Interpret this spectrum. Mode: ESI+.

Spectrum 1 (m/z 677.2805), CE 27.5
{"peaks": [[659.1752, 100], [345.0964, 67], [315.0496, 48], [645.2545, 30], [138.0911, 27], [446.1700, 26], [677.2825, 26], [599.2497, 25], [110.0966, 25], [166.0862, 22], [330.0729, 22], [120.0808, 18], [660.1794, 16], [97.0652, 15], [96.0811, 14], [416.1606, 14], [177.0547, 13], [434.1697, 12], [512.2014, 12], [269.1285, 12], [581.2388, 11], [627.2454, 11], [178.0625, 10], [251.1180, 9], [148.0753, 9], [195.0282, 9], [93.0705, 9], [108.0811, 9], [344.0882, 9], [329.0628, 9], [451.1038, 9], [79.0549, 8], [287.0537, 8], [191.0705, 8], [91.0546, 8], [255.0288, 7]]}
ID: Neutral losses: CH4O to 645.2545. Low-mass fragments fit 138.0911 C8H12NO+, 120.0808 C8H10N+, 110.0966 C7H12N+, 108.0811 C7H10N+, 97.0652 C6H9O+, 96.0811 C6H10N+, 91.0546 C7H7+.
